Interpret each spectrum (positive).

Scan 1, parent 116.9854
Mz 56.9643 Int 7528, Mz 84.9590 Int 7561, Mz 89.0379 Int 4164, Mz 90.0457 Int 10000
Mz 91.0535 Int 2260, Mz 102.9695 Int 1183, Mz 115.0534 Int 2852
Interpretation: Likely inorganic or metal-containing ion. It comes off at 395 s.

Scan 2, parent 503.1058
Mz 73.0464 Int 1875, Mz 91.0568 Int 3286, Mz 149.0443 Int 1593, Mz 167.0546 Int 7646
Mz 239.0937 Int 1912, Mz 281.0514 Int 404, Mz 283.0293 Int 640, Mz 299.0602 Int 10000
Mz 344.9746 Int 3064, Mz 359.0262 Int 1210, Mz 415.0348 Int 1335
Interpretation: Likely siloxane background ion. It comes off at 396 s.

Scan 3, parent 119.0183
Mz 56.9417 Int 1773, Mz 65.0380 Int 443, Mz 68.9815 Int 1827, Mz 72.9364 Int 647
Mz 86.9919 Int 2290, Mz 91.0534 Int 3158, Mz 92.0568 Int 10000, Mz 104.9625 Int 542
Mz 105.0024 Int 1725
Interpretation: Likely magnesium adduct ion: MgC2H7O4+. This scan alone may not settle the call. It comes off at 396 s.

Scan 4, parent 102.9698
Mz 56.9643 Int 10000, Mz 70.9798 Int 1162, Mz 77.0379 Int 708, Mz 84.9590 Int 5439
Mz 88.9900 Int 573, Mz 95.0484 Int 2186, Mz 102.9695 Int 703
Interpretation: Likely calcium adduct ion: CaCH3O3+. It comes off at 396 s.

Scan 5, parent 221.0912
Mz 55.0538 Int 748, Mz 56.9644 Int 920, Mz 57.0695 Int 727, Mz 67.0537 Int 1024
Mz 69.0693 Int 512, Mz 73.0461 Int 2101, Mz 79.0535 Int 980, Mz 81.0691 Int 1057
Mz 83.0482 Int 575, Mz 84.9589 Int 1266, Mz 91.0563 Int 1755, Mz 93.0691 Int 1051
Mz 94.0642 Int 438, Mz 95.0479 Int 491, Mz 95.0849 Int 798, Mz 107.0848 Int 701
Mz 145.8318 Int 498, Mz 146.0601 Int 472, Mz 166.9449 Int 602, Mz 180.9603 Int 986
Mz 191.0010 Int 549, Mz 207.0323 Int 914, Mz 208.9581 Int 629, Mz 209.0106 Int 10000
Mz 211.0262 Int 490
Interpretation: Ion formula C11H13N2O3+; adduct and structure open. This scan alone may not settle the call. Some main peaks are unassigned, so the spectrum may be mixed. It comes off at 396 s.

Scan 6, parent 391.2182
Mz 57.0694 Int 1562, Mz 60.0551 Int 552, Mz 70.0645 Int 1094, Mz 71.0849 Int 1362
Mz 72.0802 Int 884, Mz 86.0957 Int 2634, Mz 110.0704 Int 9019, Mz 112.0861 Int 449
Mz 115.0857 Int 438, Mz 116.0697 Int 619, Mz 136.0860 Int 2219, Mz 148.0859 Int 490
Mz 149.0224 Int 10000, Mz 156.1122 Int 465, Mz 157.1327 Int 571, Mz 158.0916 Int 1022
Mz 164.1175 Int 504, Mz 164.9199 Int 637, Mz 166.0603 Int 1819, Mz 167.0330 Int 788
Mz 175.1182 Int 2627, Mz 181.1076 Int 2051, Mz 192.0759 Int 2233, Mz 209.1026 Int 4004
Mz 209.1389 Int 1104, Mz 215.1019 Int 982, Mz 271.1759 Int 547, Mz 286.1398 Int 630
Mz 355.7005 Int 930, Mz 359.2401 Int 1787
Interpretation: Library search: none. Formula: undetermined. By mass alone: 158.0916 C6H12N3O2+, 157.1327 C8H17N2O+, 136.0860 C7H10N3+, 116.0697 C5H10NO2+, 110.0704 C5H8N3+, 86.0957 C5H12N+, 72.0802 C4H10N+, 71.0849 C5H11+, 70.0645 C4H8N+, 57.0694 C4H9+. Commonly read as 110.0704 (histidine immonium), 86.0957 (leucine or isoleucine immonium), though other structures fit. It comes off at 396 s.

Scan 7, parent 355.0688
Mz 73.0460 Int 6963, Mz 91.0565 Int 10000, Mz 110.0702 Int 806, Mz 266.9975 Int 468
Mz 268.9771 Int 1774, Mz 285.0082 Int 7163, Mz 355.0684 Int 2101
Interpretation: Likely siloxane background ion. It comes off at 397 s.

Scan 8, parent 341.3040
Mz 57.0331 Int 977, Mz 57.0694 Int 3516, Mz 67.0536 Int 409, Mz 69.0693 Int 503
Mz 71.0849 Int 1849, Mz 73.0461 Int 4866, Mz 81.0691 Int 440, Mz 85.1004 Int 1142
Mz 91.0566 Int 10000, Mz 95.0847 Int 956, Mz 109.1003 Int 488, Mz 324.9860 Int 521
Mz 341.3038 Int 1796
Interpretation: Ion formula C21H41O3+; adduct and structure open. This scan alone may not settle the call. Some main peaks are unassigned, so the spectrum may be mixed. It comes off at 397 s.

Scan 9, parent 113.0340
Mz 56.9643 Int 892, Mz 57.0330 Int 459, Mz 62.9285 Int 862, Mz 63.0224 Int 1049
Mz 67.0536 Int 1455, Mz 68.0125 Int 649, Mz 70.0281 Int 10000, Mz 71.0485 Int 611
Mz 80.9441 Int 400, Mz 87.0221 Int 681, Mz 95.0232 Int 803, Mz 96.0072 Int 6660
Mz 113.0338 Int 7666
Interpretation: [M+H]+ of C4H4N2O2; best candidate, uncertain: Uracil, O=c1cc[nH]c(=O)[nH]1. It comes off at 397 s.
Fragment ions: 57.0330 C3H5O+ (loss of CN2O); 68.0125 C3H2NO+ (loss of CH3NO); 70.0281 C3H4NO+ (loss of HNCO); 95.0232 C4H3N2O+ (loss of H2O); 96.0072 C4H2NO2+ (loss of NH3); 113.0338 precursor
Ranked candidates for C4H4N2O2 [M+H]+: 0.60 Uracil, O=c1cc[nH]c(=O)[nH]1; 0.40 other

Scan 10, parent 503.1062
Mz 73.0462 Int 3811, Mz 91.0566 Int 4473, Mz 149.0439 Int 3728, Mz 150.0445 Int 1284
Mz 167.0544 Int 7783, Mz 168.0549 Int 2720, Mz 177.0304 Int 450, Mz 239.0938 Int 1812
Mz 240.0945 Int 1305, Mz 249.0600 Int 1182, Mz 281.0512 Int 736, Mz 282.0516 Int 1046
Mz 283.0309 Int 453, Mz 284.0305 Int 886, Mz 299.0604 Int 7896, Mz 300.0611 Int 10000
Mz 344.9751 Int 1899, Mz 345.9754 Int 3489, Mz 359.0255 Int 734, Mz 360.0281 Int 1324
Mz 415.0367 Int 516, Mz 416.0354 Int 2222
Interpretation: Likely siloxane background ion. It comes off at 397 s.

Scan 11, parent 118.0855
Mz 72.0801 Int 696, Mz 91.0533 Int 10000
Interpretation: Ion formula C5H12NO2+; adduct and structure open. It comes off at 397 s.

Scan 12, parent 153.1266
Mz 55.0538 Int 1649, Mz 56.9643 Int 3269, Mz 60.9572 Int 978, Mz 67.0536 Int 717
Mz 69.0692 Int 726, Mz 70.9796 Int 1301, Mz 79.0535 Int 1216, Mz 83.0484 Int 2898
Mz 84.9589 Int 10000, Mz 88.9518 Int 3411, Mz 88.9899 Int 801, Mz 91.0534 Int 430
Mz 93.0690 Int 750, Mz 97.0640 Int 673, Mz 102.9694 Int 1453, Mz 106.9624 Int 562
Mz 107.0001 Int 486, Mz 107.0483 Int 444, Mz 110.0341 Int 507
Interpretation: Ion C10H17O+, likely [M+H]+ of C10H16O; structure open. Some main peaks are unassigned, so the spectrum may be mixed. It comes off at 398 s.

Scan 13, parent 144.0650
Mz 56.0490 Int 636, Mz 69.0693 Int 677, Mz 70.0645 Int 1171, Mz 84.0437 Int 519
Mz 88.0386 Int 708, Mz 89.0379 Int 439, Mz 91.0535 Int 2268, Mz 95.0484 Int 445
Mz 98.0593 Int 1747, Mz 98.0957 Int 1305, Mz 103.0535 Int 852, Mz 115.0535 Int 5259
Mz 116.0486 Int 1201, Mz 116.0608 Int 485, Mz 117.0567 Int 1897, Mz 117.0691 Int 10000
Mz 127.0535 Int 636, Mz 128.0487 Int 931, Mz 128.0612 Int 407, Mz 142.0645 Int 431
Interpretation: Ion formula C6H10NO3+; adduct and structure open. This scan alone may not settle the call. It comes off at 398 s.

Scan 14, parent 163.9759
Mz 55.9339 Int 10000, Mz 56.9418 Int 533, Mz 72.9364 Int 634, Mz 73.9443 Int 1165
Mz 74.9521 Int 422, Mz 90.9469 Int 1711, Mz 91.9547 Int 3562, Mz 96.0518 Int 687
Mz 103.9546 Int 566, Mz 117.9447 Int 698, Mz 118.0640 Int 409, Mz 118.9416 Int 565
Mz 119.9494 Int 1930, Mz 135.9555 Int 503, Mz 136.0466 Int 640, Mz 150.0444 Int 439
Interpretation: Likely inorganic or metal-containing ion. It comes off at 399 s.

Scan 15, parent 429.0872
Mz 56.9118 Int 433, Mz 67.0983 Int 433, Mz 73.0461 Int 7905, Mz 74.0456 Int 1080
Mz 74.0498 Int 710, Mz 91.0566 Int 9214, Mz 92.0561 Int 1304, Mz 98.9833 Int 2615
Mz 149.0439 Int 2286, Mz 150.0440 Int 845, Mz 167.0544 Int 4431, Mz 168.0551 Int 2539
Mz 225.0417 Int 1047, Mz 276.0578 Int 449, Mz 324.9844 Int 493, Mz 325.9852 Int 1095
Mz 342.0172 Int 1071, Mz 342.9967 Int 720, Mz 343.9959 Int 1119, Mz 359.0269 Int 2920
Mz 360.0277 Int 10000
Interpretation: Likely siloxane background ion. This scan alone may not settle the call. It comes off at 399 s.

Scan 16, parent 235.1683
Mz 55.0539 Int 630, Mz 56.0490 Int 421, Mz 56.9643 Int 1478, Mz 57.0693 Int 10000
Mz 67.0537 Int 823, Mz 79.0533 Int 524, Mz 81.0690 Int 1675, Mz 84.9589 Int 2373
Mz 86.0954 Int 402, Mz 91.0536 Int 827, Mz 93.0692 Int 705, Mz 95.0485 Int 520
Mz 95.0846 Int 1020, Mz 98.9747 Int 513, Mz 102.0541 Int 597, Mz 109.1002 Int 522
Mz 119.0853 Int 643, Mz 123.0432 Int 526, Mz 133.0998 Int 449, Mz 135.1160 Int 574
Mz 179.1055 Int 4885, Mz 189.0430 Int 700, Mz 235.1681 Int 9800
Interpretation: Tentatively 3,5-Ditert-butyl-4-hydroxybenzaldehyde, CC(C)(C)c1cc(C=O)cc(C(C)(C)C)c1O or a related isomer (C15H22O2, [M+H]+). It comes off at 399 s.
Fragment ions: 55.0539 C4H7+; 57.0693 C4H9+; 67.0537 C5H7+; 79.0533 C6H7+; 81.0690 C6H9+; 91.0536 C7H7+; 93.0692 C7H9+; 95.0485 C6H7O+; 95.0846 C7H11+; 109.1002 C8H13+; 119.0853 C9H11+; 123.0432 C7H7O2+; 133.0998 C10H13+; 135.1160 C10H15+; 179.1055 C11H15O2+ (loss of C4H8); 235.1681 precursor
Ranked candidates for C15H22O2 [M+H]+: 0.36 3,5-Ditert-butyl-4-hydroxybenzaldehyde, CC(C)(C)c1cc(C=O)cc(C(C)(C)C)c1O; 0.12 3,5-Di-tert-butylsalicylaldehyde, CC(C)(C)c1cc(C=O)c(O)c(C(C)(C)C)c1; 0.52 other

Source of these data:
Organism or sample type: Homo sapiens
Acquired on: Orbitrap Fusion Lumos
Study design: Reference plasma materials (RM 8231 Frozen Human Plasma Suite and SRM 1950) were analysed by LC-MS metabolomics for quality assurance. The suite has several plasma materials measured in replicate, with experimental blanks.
Group: suite 3 material A
Material: plasma (NIST RM 8231 suite)
Method: C18 HSS T3, positive mode
Extract: cold ethanol protein precipitation
Dataset: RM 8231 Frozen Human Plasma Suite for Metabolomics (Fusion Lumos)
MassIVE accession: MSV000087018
